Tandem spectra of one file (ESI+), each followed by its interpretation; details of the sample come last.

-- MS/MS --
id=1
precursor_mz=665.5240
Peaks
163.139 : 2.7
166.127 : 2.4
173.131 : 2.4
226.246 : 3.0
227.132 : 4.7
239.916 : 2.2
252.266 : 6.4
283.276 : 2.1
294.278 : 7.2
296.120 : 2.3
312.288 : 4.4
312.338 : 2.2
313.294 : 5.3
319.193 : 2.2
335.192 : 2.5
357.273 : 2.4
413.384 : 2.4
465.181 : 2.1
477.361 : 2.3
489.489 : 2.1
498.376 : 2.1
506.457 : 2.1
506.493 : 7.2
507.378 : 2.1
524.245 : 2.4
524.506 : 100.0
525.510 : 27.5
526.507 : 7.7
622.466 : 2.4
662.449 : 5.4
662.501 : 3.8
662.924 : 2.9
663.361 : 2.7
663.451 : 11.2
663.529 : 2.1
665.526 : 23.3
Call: Composition C35H74N2O7P+; not identified further. Retention time: 485 s.

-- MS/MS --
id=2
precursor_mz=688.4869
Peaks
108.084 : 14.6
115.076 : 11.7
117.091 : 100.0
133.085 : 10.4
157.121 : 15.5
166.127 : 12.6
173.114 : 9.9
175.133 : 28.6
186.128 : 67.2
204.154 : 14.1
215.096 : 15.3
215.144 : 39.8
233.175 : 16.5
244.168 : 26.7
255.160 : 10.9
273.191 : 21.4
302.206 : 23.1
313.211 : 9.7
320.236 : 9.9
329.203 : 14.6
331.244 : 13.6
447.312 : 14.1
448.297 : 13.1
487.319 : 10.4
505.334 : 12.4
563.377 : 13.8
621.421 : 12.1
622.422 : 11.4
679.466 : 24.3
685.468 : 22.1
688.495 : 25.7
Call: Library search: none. Formula: undetermined. Fragments with one fitting formula: 117.091 C6H13O2+, 115.076 C6H11O2+. Retention time: 481 s.

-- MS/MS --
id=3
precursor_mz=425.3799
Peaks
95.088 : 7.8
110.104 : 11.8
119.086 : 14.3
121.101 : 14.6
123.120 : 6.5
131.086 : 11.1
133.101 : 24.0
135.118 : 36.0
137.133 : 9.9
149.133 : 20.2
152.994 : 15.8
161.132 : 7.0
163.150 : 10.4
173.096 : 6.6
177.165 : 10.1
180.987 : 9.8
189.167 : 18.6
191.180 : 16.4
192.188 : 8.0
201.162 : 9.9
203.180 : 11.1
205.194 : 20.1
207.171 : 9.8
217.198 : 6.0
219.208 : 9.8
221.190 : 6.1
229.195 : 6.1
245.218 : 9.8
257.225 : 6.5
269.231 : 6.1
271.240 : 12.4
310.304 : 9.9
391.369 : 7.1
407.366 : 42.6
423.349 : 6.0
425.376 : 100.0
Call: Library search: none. Formula: undetermined. Fragments with one fitting formula: 161.132 C12H17+, 149.133 C11H17+, 137.133 C10H17+, 119.086 C9H11+. Retention time: 486 s.

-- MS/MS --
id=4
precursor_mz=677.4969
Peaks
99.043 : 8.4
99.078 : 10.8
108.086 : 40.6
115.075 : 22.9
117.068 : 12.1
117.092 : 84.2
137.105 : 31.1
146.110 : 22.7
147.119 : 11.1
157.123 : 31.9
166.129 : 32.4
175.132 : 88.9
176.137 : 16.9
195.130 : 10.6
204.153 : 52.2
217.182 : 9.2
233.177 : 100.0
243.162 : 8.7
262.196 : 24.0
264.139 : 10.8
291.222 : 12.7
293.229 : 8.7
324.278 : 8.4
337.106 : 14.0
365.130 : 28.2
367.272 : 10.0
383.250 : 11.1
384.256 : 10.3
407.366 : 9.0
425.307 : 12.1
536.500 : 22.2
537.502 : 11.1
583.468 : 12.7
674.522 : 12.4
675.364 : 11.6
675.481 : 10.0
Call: Best ion formula, uncertain: C40H69O8+. This scan alone may not settle the call. Retention time: 481 s.

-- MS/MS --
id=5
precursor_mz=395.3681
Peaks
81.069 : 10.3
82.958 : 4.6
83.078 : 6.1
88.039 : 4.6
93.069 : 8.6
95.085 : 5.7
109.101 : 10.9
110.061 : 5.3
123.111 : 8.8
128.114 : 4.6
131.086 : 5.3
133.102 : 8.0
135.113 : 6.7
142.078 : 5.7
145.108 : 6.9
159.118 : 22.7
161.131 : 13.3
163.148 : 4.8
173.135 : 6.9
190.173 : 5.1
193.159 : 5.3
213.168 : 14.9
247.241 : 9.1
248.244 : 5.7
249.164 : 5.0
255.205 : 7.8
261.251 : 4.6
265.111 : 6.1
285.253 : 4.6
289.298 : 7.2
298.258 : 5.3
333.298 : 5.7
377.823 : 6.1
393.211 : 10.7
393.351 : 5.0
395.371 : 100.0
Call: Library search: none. Formula: undetermined. Fragments with one fitting formula: 135.113 C5H15N2O2+, 109.101 C8H13+, 88.039 C3H6NO2+. Retention time: 484 s.

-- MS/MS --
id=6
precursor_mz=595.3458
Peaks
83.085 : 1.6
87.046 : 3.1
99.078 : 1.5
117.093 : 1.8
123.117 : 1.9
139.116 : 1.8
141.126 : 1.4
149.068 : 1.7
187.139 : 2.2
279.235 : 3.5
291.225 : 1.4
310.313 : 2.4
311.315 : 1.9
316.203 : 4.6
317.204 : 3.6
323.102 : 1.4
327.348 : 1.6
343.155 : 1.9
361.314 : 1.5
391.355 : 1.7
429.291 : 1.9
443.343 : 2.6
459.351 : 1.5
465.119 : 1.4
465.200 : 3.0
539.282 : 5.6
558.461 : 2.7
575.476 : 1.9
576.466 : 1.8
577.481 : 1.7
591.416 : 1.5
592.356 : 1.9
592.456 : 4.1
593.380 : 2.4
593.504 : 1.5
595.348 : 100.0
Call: Best ion formula, uncertain: C30H52NaO10+. Another ion of the same compound would help confirm this. Retention time: 479 s.

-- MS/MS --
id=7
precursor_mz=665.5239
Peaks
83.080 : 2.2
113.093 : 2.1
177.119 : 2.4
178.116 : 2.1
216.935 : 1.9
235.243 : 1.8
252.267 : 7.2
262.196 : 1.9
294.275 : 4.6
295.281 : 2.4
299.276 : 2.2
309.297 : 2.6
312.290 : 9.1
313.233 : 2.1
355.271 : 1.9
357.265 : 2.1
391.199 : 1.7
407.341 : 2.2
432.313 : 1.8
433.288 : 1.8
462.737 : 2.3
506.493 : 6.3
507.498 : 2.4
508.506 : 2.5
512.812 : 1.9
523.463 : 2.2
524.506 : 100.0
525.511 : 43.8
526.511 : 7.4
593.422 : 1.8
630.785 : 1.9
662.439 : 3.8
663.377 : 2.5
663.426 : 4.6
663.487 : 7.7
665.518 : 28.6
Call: Composition C35H74N2O7P+; not identified further. Retention time: 484 s.

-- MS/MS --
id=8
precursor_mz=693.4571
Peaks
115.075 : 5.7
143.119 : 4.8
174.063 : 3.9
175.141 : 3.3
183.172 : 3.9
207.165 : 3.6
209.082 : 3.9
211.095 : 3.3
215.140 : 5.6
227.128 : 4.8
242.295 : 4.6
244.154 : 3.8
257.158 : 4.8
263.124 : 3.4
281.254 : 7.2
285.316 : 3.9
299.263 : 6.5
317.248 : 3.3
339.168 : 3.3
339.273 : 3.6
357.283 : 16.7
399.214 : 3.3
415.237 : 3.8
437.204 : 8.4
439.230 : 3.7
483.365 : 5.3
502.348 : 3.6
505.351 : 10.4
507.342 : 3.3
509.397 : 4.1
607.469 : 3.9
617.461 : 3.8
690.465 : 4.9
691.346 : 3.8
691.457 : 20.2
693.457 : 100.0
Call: Composition C37H66NaO10+; not identified further. This scan alone may not settle the call. Retention time: 487 s.

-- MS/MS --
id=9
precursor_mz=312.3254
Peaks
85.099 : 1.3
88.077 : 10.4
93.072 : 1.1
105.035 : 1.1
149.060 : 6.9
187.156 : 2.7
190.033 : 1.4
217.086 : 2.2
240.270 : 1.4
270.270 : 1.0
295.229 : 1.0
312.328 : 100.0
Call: Best ion formula, uncertain: C20H42NO+. This scan alone may not settle the call. Retention time: 479 s.

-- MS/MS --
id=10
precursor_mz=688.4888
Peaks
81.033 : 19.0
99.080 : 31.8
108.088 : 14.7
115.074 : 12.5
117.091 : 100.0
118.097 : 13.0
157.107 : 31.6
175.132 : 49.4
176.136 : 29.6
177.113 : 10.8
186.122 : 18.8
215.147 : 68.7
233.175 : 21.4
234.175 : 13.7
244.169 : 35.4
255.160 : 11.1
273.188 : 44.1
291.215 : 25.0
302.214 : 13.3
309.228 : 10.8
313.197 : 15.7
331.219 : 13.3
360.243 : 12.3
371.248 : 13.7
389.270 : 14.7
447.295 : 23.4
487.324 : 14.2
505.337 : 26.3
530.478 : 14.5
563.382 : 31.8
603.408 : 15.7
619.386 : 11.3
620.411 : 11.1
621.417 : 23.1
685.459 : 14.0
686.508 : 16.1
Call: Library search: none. Formula: undetermined. Fragments with one fitting formula: 117.091 C6H13O2+, 81.033 C5H5O+. Retention time: 482 s.

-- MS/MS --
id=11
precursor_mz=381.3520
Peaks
81.070 : 8.8 C6H9+
85.102 : 1.6 C6H13+
93.069 : 1.7 C7H9+
95.086 : 3.8 C7H11+
97.102 : 4.4 C7H13+
105.069 : 3.8
107.086 : 2.6 C8H11+
111.118 : 2.8
119.085 : 2.8 C9H11+
121.101 : 1.5 C9H13+
123.119 : 3.2
131.088 : 2.2
133.101 : 8.8 C10H13+
135.118 : 2.5
145.101 : 15.1 C11H13+
146.104 : 1.9
147.117 : 7.2 C11H15+
151.148 : 1.8 C11H19+
157.102 : 2.9 C12H13+
159.118 : 10.9 C12H15+
160.123 : 1.7
161.134 : 2.6
165.167 : 1.9
173.132 : 3.3 C13H17+
185.132 : 2.3 C14H17+ (C14H28 lost)
187.150 : 1.9
199.147 : 3.1
201.168 : 1.7
213.161 : 3.5
221.225 : 1.6
233.230 : 1.7
241.196 : 3.8
255.213 : 2.2
261.258 : 3.0 C19H33+ (C9H12 lost)
275.272 : 1.8
381.352 : 100.0 precursor
Call: Likely formula C28H48O2 ([M+H-2H2O]+, ion C28H45+). Class: Steroids and steroid derivatives. Retention time: 485 s.
Ranked candidates for C28H48O2 [M+H-2H2O]+: 10% CC(C)C(C)CCC(C)C1CCC2C3C(O)C=C4CC(O)CCC4(C)C3CCC12C; 90% none of these

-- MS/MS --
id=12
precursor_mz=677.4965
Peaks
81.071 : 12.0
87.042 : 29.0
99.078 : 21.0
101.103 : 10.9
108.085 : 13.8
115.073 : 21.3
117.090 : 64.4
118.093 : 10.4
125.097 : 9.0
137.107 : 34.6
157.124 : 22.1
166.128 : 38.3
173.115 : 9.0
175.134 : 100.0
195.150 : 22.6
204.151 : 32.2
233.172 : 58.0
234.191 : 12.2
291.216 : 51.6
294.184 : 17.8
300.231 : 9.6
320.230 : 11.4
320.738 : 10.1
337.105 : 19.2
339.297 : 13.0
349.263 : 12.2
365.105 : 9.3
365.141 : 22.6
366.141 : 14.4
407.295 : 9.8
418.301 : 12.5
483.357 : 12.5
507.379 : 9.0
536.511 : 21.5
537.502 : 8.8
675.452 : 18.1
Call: Best ion formula, uncertain: C40H69O8+. This scan alone may not settle the call. Retention time: 482 s.

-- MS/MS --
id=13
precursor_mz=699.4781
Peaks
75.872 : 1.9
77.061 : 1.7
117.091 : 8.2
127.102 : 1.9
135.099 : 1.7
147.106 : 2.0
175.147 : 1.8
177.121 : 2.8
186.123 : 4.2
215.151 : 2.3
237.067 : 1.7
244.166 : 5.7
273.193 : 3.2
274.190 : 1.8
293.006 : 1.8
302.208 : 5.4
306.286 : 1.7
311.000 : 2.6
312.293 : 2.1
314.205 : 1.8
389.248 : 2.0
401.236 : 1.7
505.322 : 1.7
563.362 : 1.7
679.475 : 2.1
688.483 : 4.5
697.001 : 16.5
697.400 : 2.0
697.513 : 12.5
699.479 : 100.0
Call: Best ion formula, uncertain: C40H68NaO8+. Another ion of the same compound would help confirm this. Retention time: 481 s.

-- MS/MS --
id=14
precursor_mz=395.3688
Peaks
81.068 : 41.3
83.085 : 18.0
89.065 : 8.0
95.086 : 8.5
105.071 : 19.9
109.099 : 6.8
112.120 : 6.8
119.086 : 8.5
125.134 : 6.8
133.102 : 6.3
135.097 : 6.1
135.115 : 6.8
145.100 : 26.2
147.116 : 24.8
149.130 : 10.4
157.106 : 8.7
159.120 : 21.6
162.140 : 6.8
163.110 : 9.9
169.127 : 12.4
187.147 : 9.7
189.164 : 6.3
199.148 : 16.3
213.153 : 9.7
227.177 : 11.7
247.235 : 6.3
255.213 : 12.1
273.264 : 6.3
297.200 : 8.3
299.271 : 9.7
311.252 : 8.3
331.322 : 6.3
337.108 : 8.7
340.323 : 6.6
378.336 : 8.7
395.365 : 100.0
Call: Best ion formula, uncertain: C29H47+. This scan alone may not settle the call. Retention time: 486 s.

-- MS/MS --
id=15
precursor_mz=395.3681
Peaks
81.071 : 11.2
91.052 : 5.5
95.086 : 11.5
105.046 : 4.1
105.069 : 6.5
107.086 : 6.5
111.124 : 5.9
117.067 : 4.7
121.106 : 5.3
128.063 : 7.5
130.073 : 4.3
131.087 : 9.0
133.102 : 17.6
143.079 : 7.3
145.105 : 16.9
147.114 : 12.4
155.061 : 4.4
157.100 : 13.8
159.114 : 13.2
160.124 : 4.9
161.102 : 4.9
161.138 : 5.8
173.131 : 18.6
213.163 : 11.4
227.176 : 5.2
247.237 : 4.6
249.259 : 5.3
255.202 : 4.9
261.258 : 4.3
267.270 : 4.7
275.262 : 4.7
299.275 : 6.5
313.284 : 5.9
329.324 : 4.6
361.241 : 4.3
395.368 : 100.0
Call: Best ion formula, uncertain: C29H47+. This scan alone may not settle the call. Retention time: 485 s.

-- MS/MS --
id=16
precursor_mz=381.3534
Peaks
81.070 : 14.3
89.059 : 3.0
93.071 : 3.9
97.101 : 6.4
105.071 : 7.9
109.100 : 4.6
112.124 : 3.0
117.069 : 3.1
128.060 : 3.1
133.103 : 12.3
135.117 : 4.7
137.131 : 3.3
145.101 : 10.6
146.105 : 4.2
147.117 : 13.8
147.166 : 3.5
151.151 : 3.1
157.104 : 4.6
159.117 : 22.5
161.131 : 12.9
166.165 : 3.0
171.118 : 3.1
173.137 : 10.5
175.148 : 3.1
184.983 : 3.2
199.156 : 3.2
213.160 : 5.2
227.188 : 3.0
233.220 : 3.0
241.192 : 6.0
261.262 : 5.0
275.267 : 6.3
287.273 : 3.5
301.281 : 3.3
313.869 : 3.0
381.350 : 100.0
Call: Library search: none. Formula: undetermined. Fragments with one fitting formula: 159.117 C12H15+, 147.117 C11H15+, 145.101 C11H13+, 135.117 C10H15+, 97.101 C7H13+, 89.059 C4H9O2+, 81.070 C6H9+. Retention time: 484 s.

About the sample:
Species: Homo sapiens
Acquired on: maXis
Material: feces
Title: Danone fermentation study
